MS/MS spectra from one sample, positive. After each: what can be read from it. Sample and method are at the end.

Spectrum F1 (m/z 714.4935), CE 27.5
55.0551/0.17 (C4H7+)|67.0550/0.30 (C5H7+)|69.0707/0.17 (C5H9+)|79.0549/0.25 (C6H7+)|81.0706/1.00 (C6H9+)|91.0548/0.18 (C7H7+)|93.0704/0.27 (C7H9+)|95.0861/0.71 (C7H11+)|105.0704/0.24 (C8H9+)|107.0860/0.31 (C8H11+)|109.0651/0.38 (C7H9O+)|109.1015/0.30 (C8H13+)|119.0858/0.22 (C9H11+)|121.1016/0.17 (C9H13+)|131.0859/0.16 (C10H11+)|133.1013/0.19 (C10H13+)|135.1167/0.11 (C10H15+)|145.1010/0.25 (C11H13+)|147.1171/0.15 (C11H15+)|155.0705/0.17 (C8H11O3+)|157.1011/0.18 (C12H13+)|159.1171/0.17 (C12H15+)|171.1172/0.11 (C13H15+)|173.1325/0.15 (C13H17+)|183.1170/0.12 (C14H15+)|239.1793/0.17 (C18H23+)|283.2420/0.13 (C21H31+)|389.2693/0.14 (C24H37O4+)|419.2978/0.12|421.3104/0.54 (C29H41O2+)|437.3058/0.17 (C29H41O3+)|439.3189/0.15|447.2904/0.13|465.2995/0.17 (C30H41O4+)|525.3220/0.16 (C32H45O6+ (loss of C10H23NO2))|573.4847/0.14
Annotation: Ion C42H68NO8+, likely [M+NH4]+ of C42H64O8; structure open. Estimated probability 0.77.

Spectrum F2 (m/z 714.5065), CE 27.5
55.0550/0.13 (C4H7+)|57.0707/0.09 (C4H9+)|67.0551/0.69 (C5H7+)|69.0707/0.21 (C5H9+)|71.0286/0.07|71.0865/0.05 (C5H11+)|79.0549/0.25 (C6H7+)|81.0706/0.61 (C6H9+)|82.0658/0.07|83.0863/0.13 (C6H11+)|91.0549/0.16 (C7H7+)|93.0704/0.24 (C7H9+)|94.0658/0.14|95.0735/0.10|95.0861/0.44 (C7H11+)|96.0815/0.07|98.9847/0.06 (H4O4P+)|105.0704/0.11 (C8H9+)|107.0860/0.19 (C8H11+)|109.1017/0.13 (C8H13+)|119.0861/0.09 (C9H11+)|121.1012/0.18 (C9H13+)|133.1006/0.06 (C10H13+)|135.1176/0.07 (C10H15+)|245.2260/0.11 (C18H29+)|262.2530/0.95 (C18H32N+)|263.2355/0.07|272.2605/0.07|304.2638/0.06 (C20H34NO+)|337.2761/0.06|516.4754/0.24|534.4867/0.15|573.4837/0.05|599.5026/1.00|600.5064/0.17|617.4524/0.06
Annotation: Tentative composition C39H73NO8P+. Estimated probability 0.76.

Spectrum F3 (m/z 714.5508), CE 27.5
55.0551/0.06 (C4H7+)|56.0504/0.04 (C3H6N+)|57.0708/0.04|67.0551/0.12 (C5H7+)|69.0707/0.07 (C5H9+)|79.0549/0.10 (C6H7+)|80.0502/0.03|81.0706/0.10 (C6H9+)|82.0659/0.07 (C5H8N+)|83.0862/0.04 (C6H11+)|91.0549/0.06 (C7H7+)|93.0705/0.09 (C7H9+)|94.0657/0.18 (C6H8N+)|95.0736/0.07|95.0861/0.08 (C7H11+)|96.0813/0.06 (C6H10N+)|97.1016/0.04|105.0705/0.05 (C8H9+)|107.0859/0.05 (C8H11+)|108.0814/0.03|109.1016/0.03|119.0858/0.05 (C9H11+)|121.1014/0.06 (C9H13+)|135.1168/0.04|233.2265/0.04|245.2270/0.05 (C18H29+)|250.2534/0.07 (C17H32N+)|262.2531/1.00 (C18H32N+)|263.2575/0.08|272.2579/0.05 (C16H34NO2+)|280.2636/0.07 (C18H34NO+)|504.4788/0.04 (C33H62NO2+)|516.4774/0.23 (C34H62NO2+ (loss of C6H14O7))|517.4786/0.04|518.4922/0.05|534.4883/0.11 (C34H64NO3+ (loss of C6H12O6))
Annotation: A weak lead: HexCer 34:2;O3, C40H75NO9, [M+H]+. Estimated probability 0.60.

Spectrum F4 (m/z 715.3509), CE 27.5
57.0344/0.01 (C3H5O+)|61.0293/0.04 (C2H5O2+)|67.0550/0.02 (C5H7+)|69.0343/0.03 (C4H5O+)|73.0292/0.02 (C3H5O2+)|79.0549/0.03 (C6H7+)|81.0342/0.05 (C5H5O+)|81.0705/0.03 (C6H9+)|85.0290/0.05 (C4H5O2+)|91.0395/0.02 (C3H7O3+)|91.0548/0.04 (C7H7+)|93.0704/0.02 (C7H9+)|95.0497/0.02 (C6H7O+)|97.0290/0.03 (C5H5O2+)|101.0238/0.02 (C4H5O3+)|105.0702/0.02 (C8H9+)|107.0861/0.01 (C8H11+)|119.0856/0.02 (C9H11+)|121.1012/0.02 (C9H13+)|127.0393/0.01 (C6H7O3+)|131.0858/0.02 (C10H11+)|137.0596/0.02 (C8H9O2+)|147.1172/0.01 (C11H15+)|149.0964/0.01 (C10H13O+)|193.1230/0.02 (C12H17O2+)|243.0841/0.02 (C9H16NaO6+)|269.1367/0.01 (C12H22NaO5+)|440.2149/0.03|443.1901/0.05 (C19H32NaO10+)|458.2256/0.02|469.2046/0.10 (C21H34NaO10+)|470.2092/0.01|487.2150/0.05 (C21H36NaO11+)|671.3230/0.03|697.3436/0.02 (C33H54NaO14+ (loss of H2O))|715.3508/1.00 (C33H56NaO15+ precursor)
Annotation: Tentative composition C33H56NaO15+. Estimated probability 0.59.

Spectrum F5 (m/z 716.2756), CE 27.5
85.0290/0.03|103.0547/0.35 (C8H7+)|131.0492/1.00 (C9H7O+)|132.0525/0.04|137.0597/0.04 (C8H9O2+)|153.0546/0.05 (C8H9O3+)|163.0753/0.53 (C10H11O2+)|164.0789/0.02|191.0702/0.03|203.0702/0.06 (C12H11O3+)
Annotation: [M+NH4]+ of C32H42O17; a weak lead is COc1cc(C2OCC3(O)C(c4ccc(OC5OC(CO)C(O)C(O)C5O)c(OC)c4)OCC23)ccc1OC1OC(CO)C(O)C(O)C1O or something close to it. Estimated probability 0.52.
Structure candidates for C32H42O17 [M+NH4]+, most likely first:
  COc1cc(C2OCC3(O)C(c4ccc(OC5OC(CO)C(O)C(O)C5O)c(OC)c4)OCC23)ccc1OC1OC(CO)C(O)C(O)C1O 0.41
  none of these 0.59

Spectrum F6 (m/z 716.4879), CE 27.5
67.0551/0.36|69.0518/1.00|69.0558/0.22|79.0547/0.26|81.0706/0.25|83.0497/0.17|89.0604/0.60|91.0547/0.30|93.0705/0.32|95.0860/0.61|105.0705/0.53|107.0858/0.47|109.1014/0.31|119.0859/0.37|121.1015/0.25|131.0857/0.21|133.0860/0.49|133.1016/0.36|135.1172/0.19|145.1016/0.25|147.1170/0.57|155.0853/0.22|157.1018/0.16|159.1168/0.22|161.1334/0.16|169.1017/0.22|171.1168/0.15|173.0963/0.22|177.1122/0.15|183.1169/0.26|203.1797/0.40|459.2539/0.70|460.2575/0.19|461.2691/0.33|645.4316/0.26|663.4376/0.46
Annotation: Low-mass fragments fit 171.1168 C13H15+, 169.1017 C13H13+, 159.1168 C12H15+, 157.1018 C12H13+, 155.0853 C12H11+, 147.1170 C11H15+, 145.1016 C11H13+, 135.1172 C10H15+, 133.1016 C10H13+, 133.0860 C6H13O3+, 131.0857 C10H11+, 121.1015 C9H13+, 119.0859 C9H11+, 109.1014 C8H13+, 107.0858 C8H11+, 105.0705 C8H9+, 95.0860 C7H11+, 93.0705 C7H9+, 91.0547 C7H7+, 89.0604 C4H9O2+, 83.0497 C5H7O+, 79.0547 C6H7+. Often a marker: 133.0860 (polyethylene glycol unit), 91.0547 (benzyl or tropylium), 89.0604 (polyethylene glycol unit); isomers are possible. No confident formula. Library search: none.

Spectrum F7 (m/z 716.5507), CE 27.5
55.0550/0.04|57.0708/0.31 (C4H9+)|67.0550/0.03|69.0707/0.06 (C5H9+)|71.0863/0.25 (C5H11+)|73.0656/0.11 (C4H9O+)|81.0705/0.04 (C6H9+)|83.0861/0.04|85.1019/0.20 (C6H13+)|87.0447/0.09 (C4H7O2+)|89.0603/1.00 (C4H9O2+)|90.0634/0.03|91.0547/0.05 (C7H7+)|97.1018/0.05 (C7H13+)|105.0701/0.03|107.0704/0.03|111.1171/0.05 (C8H15+)|113.1326/0.02|117.0915/0.10 (C6H13O2+)|125.1329/0.02|133.0861/0.51 (C6H13O3+)|143.0852/0.03|161.1168/0.02|177.1123/0.21 (C8H17O4+)|184.0732/0.03|197.2270/0.03|221.1380/0.04|239.1800/0.03|285.2784/0.06 (C18H37O2+)|329.3048/0.03|337.1426/0.03|369.1691/0.02|370.1782/0.02|401.1958/0.15|402.1981/0.02|699.5192/0.03
Annotation: [M+NH4]+ of C36H74O12; a weak lead is CCCCCCCCCCCCCCOCCOCCOCCOCCOCCOCCOCCOCCOCCOCCOCCO or something close to it. Class: Organooxygen compounds. Estimated probability 0.55.
Structure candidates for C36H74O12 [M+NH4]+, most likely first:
  CCCCCCCCCCCCCCOCCOCCOCCOCCOCCOCCOCCOCCOCCOCCOCCO 0.55
  none of these 0.45

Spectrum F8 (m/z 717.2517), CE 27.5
493.2183/0.02|537.2090/0.11 (C28H34NaO9+ (loss of C9H8O4))|553.2404/0.03|597.2304/1.00 (C30H38NaO11+ (loss of C7H4O2))|598.2337/0.11|717.2508/0.24 (C37H42NaO13+ precursor)
Annotation: Ion C37H42NaO13+, likely [M+Na]+ of C37H42O13; structure open. Estimated probability 0.87.

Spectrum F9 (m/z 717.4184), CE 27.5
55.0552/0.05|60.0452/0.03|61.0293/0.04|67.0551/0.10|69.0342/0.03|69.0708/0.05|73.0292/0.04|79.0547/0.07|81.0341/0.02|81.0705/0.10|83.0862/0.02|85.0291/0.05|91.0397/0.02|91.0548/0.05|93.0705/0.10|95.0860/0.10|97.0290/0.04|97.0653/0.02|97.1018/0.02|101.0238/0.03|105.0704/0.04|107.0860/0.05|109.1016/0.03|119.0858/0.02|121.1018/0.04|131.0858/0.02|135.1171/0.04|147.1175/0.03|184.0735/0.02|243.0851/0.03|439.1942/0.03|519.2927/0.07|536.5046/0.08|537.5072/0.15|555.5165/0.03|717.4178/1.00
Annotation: Low-mass fragments fit 147.1175 C11H15+, 135.1171 C10H15+, 131.0858 C10H11+, 121.1018 C9H13+, 119.0858 C9H11+, 109.1016 C8H13+, 107.0860 C8H11+, 105.0704 C8H9+, 101.0238 C4H5O3+, 97.1018 C7H13+, 97.0653 C6H9O+, 97.0290 C5H5O2+, 95.0860 C7H11+, 93.0705 C7H9+, 91.0548 C7H7+, 83.0862 C6H11+, 81.0705 C6H9+, 81.0341 C5H5O+, 79.0547 C6H7+. Often a marker: 91.0548 (benzyl or tropylium); isomers are possible. No confident formula. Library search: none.

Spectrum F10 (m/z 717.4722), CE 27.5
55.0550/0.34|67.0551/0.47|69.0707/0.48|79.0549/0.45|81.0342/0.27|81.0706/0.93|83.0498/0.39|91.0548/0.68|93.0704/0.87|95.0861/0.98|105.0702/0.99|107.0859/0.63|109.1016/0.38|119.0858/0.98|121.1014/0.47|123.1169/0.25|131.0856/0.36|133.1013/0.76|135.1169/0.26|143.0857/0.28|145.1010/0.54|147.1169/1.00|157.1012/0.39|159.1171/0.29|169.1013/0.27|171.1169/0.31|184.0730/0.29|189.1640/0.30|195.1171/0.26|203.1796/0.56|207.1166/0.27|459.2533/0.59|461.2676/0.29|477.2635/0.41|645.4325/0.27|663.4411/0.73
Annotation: Neutral losses: 3 H2O to 663.4411. Tentative formulas, best first: C45H65O7+ (score 0.55, explains 81%). Top candidate: [M+H]+ of C45H64O7. Assuming C45H65O7+: peaks explained: 663.4411 C45H59O4+, 645.4325 C45H57O3+, 477.2635 C30H37O5+, 459.2533 C30H35O4+, 207.1166 C16H15+, 203.1796 C15H23+, 195.1171 C15H15+, 189.1640 C14H21+, 171.1169 C13H15+, 169.1013 C13H13+, 159.1171 C12H15+, 157.1012 C12H13+, 147.1169 C11H15+, 145.1010 C11H13+, 143.0857 C11H11+, 135.1169 C10H15+, 133.1013 C10H13+, 131.0856 C10H11+, 123.1169 C9H15+, 121.1014 C9H13+, 119.0858 C9H11+, 109.1016 C8H13+, 107.0859 C8H11+, 105.0702 C8H9+, 95.0861 C7H11+, 93.0704 C7H9+, 91.0548 C7H7+, 83.0498 C5H7O+, 81.0706 C6H9+, 81.0342 C5H5O+, 79.0549 C6H7+, 69.0707 C5H9+, 67.0551 C5H7+, 55.0550 C4H7+. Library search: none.

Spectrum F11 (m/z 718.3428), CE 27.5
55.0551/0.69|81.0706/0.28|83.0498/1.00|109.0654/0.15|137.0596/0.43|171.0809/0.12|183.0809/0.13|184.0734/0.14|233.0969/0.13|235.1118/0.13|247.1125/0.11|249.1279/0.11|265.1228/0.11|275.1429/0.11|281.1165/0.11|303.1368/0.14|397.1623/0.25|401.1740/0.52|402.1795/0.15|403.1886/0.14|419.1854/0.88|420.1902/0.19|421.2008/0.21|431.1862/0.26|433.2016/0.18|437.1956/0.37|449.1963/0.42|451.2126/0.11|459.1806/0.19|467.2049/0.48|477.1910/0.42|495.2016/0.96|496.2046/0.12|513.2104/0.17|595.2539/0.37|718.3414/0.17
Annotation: Low-mass fragments fit 109.0654 C7H9O+. No confident formula. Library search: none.

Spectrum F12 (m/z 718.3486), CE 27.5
55.0550/0.11 (C4H7+)|57.0343/0.04|61.0292/0.05 (C2H5O2+)|69.0343/0.12 (C4H5O+)|73.0292/0.07 (C3H5O2+)|81.0704/0.04|83.0498/0.08 (C5H7O+)|83.0862/0.11 (C6H11+)|85.0290/0.52 (C4H5O2+)|91.0395/0.04|93.0704/0.05 (C7H9+)|95.0497/0.13 (C6H7O+)|97.0288/0.18 (C5H5O2+)|99.0446/0.05 (C5H7O2+)|105.0704/0.03|107.0859/0.09 (C8H11+)|109.0653/0.05 (C7H9O+)|109.1014/0.08 (C8H13+)|115.0393/0.05 (C5H7O3+)|115.0755/0.04 (C6H11O2+)|121.1013/0.11 (C9H13+)|127.0390/0.14 (C6H7O3+)|133.0497/0.07 (C5H9O4+)|133.1013/0.08 (C10H13+)|145.0495/0.29 (C6H9O4+)|151.1118/0.16 (C10H15O+)|153.0909/0.06 (C9H13O2+)|163.0600/0.19 (C6H11O5+)|167.1431/0.18 (C11H19O+)|173.1321/0.04 (C13H17+)|191.1430/0.06 (C13H19O+)|209.1536/1.00 (C13H21O2+)|210.1567/0.05|227.1641/0.12 (C13H23O3+)|295.1032/0.04|325.1123/0.14
Annotation: Ion C30H56NO18+, likely [M+NH4]+ of C30H52O18; structure open. Estimated probability 0.78.

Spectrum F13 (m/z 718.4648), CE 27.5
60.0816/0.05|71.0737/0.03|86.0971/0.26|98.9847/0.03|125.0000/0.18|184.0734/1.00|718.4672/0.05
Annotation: Tentative formulas, best first: C37H69NO10P+ (score 0.77, explains 81%). Top candidate: [M+H]+ of C37H68NO10P. Assuming C37H69NO10P+: main product ions: 184.0734 C5H15NO4P+, 125.0000 C2H6O4P+, 86.0971 C5H12N+, 60.0816 C3H10N+. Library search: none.

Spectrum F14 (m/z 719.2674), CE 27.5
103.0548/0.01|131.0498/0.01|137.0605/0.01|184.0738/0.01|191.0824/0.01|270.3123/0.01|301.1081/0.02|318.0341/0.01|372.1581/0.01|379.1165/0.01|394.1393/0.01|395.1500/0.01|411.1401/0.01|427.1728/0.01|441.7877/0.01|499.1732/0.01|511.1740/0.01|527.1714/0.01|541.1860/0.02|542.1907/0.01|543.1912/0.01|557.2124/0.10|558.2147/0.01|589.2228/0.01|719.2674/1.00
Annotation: Low-mass fragments fit 137.0605 C8H9O2+, 103.0548 C8H7+. No confident formula. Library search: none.

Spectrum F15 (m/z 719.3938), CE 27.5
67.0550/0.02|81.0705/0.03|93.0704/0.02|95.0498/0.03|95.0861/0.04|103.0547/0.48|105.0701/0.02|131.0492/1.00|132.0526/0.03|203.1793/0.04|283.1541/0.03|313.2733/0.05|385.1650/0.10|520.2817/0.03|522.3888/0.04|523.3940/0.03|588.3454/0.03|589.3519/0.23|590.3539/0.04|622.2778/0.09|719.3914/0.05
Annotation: Low-mass fragments fit 103.0547 C8H7+. Tentative formulas, best first: C46H55O7+ (score 0.49, explains 82%). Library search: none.

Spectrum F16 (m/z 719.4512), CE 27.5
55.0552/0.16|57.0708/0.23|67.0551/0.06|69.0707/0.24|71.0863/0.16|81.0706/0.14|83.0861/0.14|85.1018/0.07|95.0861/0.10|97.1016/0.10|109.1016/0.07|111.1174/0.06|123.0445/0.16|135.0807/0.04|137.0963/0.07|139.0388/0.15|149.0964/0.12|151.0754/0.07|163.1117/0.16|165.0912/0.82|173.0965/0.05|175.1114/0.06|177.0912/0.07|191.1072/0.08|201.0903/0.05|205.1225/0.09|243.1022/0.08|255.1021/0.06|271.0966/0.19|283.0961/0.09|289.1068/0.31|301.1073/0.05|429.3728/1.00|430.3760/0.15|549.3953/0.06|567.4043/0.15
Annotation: Low-mass fragments fit 163.1117 C11H15O+, 149.0964 C10H13O+, 139.0388 C7H7O3+, 137.0963 C9H13O+, 123.0445 C7H7O2+, 111.1174 C8H15+, 109.1016 C8H13+, 97.1016 C7H13+, 95.0861 C7H11+, 85.1018 C6H13+, 83.0861 C6H11+. Tentative formulas, best first: C44H63O8+ (score 0.39, explains 72%). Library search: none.

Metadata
Study organism: Schisandra chinensis
Acquired on: Q Exactive
Project: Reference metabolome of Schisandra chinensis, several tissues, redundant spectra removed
